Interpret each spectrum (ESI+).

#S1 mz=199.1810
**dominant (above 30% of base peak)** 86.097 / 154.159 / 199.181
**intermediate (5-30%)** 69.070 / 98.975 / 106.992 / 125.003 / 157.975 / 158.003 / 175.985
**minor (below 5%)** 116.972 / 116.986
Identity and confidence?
Tentative composition C11H23N2O+. May be an in-source fragment. Retention 431 s.
Fragment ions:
- m/z 199.181 C11H23N2O+ (precursor)
- m/z 154.159 C10H20N+ (loss of CH3NO)
- m/z 86.097 C5H12N+ (loss of C6H11NO)
- m/z 69.070 C5H9+ (loss of C6H14N2O)

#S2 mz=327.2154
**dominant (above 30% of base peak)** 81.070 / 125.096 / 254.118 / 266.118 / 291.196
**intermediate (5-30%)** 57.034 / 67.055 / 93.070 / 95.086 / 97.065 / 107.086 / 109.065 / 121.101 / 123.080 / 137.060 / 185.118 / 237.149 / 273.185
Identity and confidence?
Ion formula C18H31O5+; adduct and structure open. Retention 432 s.
Fragment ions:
- m/z 291.196 C18H27O3+ (loss of 2 H2O)
- m/z 273.185 C18H25O2+ (loss of 3 H2O)
- m/z 237.149 C14H21O3+ (loss of C4H10O2)
- m/z 185.118 C10H17O3+ (loss of C8H14O2)
- m/z 137.060 C8H9O2+ (loss of C10H22O3)
- m/z 125.096 C8H13O+
- m/z 123.080 C8H11O+
- m/z 121.101 C9H13+
- m/z 109.065 C7H9O+
- m/z 107.086 C8H11+
- m/z 97.065 C6H9O+
- m/z 95.086 C7H11+
- m/z 93.070 C7H9+
- m/z 81.070 C6H9+
- m/z 67.055 C5H7+
- m/z 57.034 C3H5O+

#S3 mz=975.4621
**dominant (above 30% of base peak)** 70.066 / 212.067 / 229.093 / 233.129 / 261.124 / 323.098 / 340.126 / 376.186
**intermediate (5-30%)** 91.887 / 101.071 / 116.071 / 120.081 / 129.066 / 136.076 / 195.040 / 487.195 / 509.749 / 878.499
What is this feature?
Ion C47H63N10O13+, likely [M+H]+ of C47H62N10O13; structure open. Class: Polypeptides. Retention 433 s.
Fragment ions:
- m/z 376.186 C19H26N3O5+
- m/z 261.124 C14H17N2O3+
- m/z 233.129 C13H17N2O2+
- m/z 212.067 C8H10N3O4+
- m/z 195.040 C8H7N2O4+
- m/z 136.076 C8H10NO+
- m/z 129.066 C5H9N2O2+
- m/z 120.081 C8H10N+
- m/z 116.071 C5H10NO2+
- m/z 101.071 C4H9N2O+
- m/z 70.066 C4H8N+

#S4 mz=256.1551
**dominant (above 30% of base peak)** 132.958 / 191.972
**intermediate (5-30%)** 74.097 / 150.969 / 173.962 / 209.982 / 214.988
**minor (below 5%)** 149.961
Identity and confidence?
Likely inorganic or metal-containing ion. Retention 434 s.

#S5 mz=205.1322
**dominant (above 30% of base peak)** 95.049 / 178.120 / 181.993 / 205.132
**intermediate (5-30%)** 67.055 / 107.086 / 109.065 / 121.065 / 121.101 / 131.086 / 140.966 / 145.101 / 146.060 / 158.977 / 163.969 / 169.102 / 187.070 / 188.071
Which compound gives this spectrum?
Tentative composition C10H18N2NaO+. Another ion of the same compound would help confirm this. Retention 434 s.
Fragment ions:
- m/z 205.132 C10H18N2NaO+ (precursor)
- m/z 178.120 C9H17NNaO+ (loss of HCN)
- m/z 131.086 C10H11+ (loss of H7N2NaO)
- m/z 121.101 C9H13+ (loss of CH5N2NaO)
- m/z 121.065 C8H9O+ (loss of C2H9N2Na)
- m/z 109.065 C7H9O+ (loss of C3H9N2Na)
- m/z 107.086 C8H11+ (loss of C2H7N2NaO)
- m/z 95.049 C6H7O+ (loss of C4H11N2Na)
- m/z 67.055 C5H7+ (loss of C5H11N2NaO)

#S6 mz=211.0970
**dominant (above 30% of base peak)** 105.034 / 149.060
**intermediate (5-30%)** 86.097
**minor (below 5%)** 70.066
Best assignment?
[M+H]+ of C11H14O4, probably 2-(2-Hydroxyethoxy)ethyl benzoate, O=C(OCCOCCO)c1ccccc1. Class: Benzene and substituted derivatives. Retention 435 s.
Fragment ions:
- m/z 149.060 C9H9O2+ (loss of C2H6O2)
- m/z 105.034 C7H5O+ benzoyl
Structure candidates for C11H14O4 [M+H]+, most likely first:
- 2-(2-Hydroxyethoxy)ethyl benzoate, O=C(OCCOCCO)c1ccccc1: 73%
- something else: 27%

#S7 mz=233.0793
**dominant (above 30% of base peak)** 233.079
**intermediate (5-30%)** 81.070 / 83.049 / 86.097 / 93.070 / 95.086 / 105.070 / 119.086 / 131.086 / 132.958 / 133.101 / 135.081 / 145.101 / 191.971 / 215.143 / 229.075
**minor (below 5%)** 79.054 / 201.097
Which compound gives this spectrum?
Low-mass fragments fit 145.101 C11H13+, 135.081 C9H11O+, 133.101 C10H13+, 131.086 C10H11+, 119.086 C9H11+, 105.070 C8H9+, 95.086 C7H11+, 93.070 C7H9+, 86.097 C5H12N+, 83.049 C5H7O+, 81.070 C6H9+, 79.054 C6H7+. Retention 436 s.

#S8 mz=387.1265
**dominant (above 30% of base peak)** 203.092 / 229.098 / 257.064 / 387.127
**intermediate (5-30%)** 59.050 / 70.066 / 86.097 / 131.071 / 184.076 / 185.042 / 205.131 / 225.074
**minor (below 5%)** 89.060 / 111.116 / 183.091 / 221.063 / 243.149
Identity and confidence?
Mass differences fit C6H10O5 to 225.074. Low-mass fragments fit 131.071 C6H11O3+, 89.060 C4H9O2+, 86.097 C5H12N+, 70.066 C4H8N+, 59.050 C3H7O+. Retention 438 s.

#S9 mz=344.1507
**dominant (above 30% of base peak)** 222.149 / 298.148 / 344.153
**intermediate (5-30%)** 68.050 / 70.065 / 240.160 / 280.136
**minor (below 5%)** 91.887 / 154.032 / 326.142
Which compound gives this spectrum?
Tentative composition C16H26NO5S+. Retention 441 s.
Fragment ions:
- m/z 344.153 C16H26NO5S+ (precursor)
- m/z 326.142 C16H24NO4S+ (loss of H2O)
- m/z 298.148 C15H24NO3S+ (loss of CH2O2)
- m/z 280.136 C15H22NO2S+ (loss of CH2O2 + H2O)
- m/z 240.160 C13H22NO3+ (loss of C3H4O2S)
- m/z 222.149 C13H20NO2+ (loss of C3H6O3S)
- m/z 154.032 C7H8NOS+ (loss of C9H18O4)
- m/z 70.065 C4H8N+
- m/z 68.050 C4H6N+

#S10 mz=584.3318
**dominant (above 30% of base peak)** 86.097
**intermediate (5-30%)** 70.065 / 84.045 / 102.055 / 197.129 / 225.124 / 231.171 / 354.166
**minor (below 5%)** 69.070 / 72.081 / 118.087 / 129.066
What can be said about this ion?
Ion C27H46N5O9+, likely [M+H]+ of C27H45N5O9; structure open. Retention 442 s.
Fragment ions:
- m/z 354.166 C16H24N3O6+
- m/z 231.171 C11H23N2O3+
- m/z 225.124 C11H17N2O3+
- m/z 197.129 C10H17N2O2+
- m/z 129.066 C5H9N2O2+
- m/z 118.087 C5H12NO2+
- m/z 102.055 C4H8NO2+
- m/z 86.097 C5H12N+
- m/z 84.045 C4H6NO+
- m/z 72.081 C4H10N+
- m/z 70.065 C4H8N+
- m/z 69.070 C5H9+
Structure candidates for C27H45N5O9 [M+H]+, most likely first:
- CCC(C)C(NC(=O)C1CCC(=O)N1)C(=O)NC(CCC(=O)O)C(=O)NC(C(=O)NC(C(=O)O)C(C)C)C(C)CC (in silico): 15%
- something else: 85%

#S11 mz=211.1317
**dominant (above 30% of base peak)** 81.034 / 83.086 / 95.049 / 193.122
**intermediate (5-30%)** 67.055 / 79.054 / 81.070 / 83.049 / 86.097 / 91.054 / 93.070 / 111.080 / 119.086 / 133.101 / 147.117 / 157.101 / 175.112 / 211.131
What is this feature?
Mass differences fit H2O to 193.122, 2 H2O to 175.112, CH2O2 + H2O to 147.117. Low-mass fragments fit 147.117 C11H15+, 133.101 C10H13+, 119.086 C9H11+, 111.080 C7H11O+, 95.049 C6H7O+, 93.070 C7H9+, 91.054 C7H7+, 86.097 C5H12N+, 83.086 C6H11+, 83.049 C5H7O+, 81.070 C6H9+, 81.034 C5H5O+, 79.054 C6H7+, 67.055 C5H7+. Retention 445 s.

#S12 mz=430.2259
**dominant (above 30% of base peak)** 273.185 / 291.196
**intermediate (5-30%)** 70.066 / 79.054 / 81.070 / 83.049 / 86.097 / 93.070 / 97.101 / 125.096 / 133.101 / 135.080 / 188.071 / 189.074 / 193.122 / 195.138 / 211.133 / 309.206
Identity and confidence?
Ion C21H36NO6S+, likely [M+H]+ of C21H35NO6S; structure open. Retention 445 s.
Fragment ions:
- m/z 309.206 C18H29O4+ (loss of C3H7NO2S)
- m/z 291.196 C18H27O3+ (loss of C3H9NO3S)
- m/z 273.185 C18H25O2+ (loss of C3H11NO4S)
- m/z 211.133 C12H19O3+
- m/z 195.138 C12H19O2+
- m/z 193.122 C12H17O2+
- m/z 189.074 C12H13S+
- m/z 188.071 C11H10NO2+
- m/z 135.080 C9H11O+
- m/z 133.101 C10H13+
- m/z 125.096 C8H13O+
- m/z 97.101 C7H13+
- m/z 93.070 C7H9+
- m/z 86.097 C5H12N+
- m/z 83.049 C5H7O+
- m/z 81.070 C6H9+
- m/z 79.054 C6H7+
- m/z 70.066 C4H8N+

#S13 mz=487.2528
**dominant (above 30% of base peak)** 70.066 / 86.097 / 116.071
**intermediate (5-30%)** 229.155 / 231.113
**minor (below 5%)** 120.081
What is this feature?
Tentative composition C25H35N4O6+. Retention 453 s.
Fragment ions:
- m/z 231.113 C13H15N2O2+
- m/z 229.155 C11H21N2O3+
- m/z 120.081 C8H10N+
- m/z 116.071 C5H10NO2+
- m/z 86.097 C5H12N+
- m/z 70.066 C4H8N+
Structure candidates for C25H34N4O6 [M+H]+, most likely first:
- CC(C)CC(NC(=O)C(Cc1ccccc1)NC(=O)C1CCC(=O)N1)C(=O)N1CCCC1C(=O)O (in silico): 14%
- something else: 86%

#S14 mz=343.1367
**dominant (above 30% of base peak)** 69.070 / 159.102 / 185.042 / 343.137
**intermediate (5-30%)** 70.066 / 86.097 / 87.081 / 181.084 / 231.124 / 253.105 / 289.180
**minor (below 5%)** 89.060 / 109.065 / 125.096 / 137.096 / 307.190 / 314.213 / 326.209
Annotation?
Mass differences fit C6H10O5 to 181.084. Low-mass fragments fit 159.102 C8H15O3+, 137.096 C9H13O+, 125.096 C8H13O+, 109.065 C7H9O+, 89.060 C4H9O2+, 87.081 C5H11O+, 86.097 C5H12N+, 70.066 C4H8N+, 69.070 C5H9+. Retention 454 s.

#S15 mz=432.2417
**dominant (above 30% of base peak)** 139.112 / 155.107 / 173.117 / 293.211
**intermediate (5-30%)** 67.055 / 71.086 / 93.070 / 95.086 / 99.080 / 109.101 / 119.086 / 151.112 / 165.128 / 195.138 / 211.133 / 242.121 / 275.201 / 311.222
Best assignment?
Tentative composition C21H38NO6S+. A better scan would help confirm this. Retention 461 s.
Fragment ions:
- m/z 311.222 C18H31O4+ (loss of C3H7NO2S)
- m/z 293.211 C18H29O3+ (loss of C3H9NO3S)
- m/z 275.201 C18H27O2+ (loss of C3H11NO4S)
- m/z 242.121 C12H20NO2S+ (loss of C9H18O4)
- m/z 211.133 C12H19O3+
- m/z 195.138 C12H19O2+
- m/z 173.117 C9H17O3+
- m/z 165.128 C11H17O+
- m/z 155.107 C9H15O2+
- m/z 151.112 C10H15O+
- m/z 139.112 C9H15O+
- m/z 119.086 C9H11+
- m/z 109.101 C8H13+
- m/z 99.080 C6H11O+
- m/z 95.086 C7H11+
- m/z 93.070 C7H9+
- m/z 71.086 C5H11+
- m/z 67.055 C5H7+

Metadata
Organism or sample type: Bacteroides thetaiotaomicron
Mass spectrometer: Q Exactive
Preparation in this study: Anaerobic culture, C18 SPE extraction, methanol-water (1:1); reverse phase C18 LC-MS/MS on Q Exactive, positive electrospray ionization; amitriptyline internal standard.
Treatment: Pickles extract
Time: 72 h
Strain: VPI-5482
Extract: C18 SPE, methanol-water (1:1)
Method: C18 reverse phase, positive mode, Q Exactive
Medium: PSB
Study: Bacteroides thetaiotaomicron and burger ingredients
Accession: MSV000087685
